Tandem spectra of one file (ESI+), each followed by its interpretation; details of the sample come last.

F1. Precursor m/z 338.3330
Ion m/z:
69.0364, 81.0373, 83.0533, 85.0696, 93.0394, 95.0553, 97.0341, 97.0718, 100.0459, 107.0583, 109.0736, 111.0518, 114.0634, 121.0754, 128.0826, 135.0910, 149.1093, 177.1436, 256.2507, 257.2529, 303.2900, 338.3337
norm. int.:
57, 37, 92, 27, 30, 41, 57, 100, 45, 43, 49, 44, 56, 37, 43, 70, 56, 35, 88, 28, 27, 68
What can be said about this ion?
Low-mass fragments fit 135.0910 C8H11N2+, 121.0754 C7H9N2+. RT = 391 s

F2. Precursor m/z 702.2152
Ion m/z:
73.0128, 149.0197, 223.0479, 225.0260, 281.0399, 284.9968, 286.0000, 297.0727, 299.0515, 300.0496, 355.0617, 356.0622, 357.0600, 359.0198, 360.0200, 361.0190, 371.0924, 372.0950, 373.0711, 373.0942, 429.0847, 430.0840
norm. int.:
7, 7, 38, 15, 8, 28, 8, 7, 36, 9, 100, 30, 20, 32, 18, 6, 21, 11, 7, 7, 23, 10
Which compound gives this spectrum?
Candidate ion formulas, none certain: C32H36N3O15+ (score 0.21, explains 97%). RT = 376 s

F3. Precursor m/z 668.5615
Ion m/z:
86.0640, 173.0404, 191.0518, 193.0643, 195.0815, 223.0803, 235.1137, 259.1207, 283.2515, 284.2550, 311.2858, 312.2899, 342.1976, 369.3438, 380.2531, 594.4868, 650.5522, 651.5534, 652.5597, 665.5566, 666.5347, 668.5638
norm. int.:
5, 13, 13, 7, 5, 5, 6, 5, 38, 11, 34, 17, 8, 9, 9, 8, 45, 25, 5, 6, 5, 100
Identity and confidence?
Tentative composition C43H74NO4+. A better scan would help confirm this. RT = 461 s

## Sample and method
Acquired on: impact HD
Run type: blank
Title: Moorena bouillonii extracts
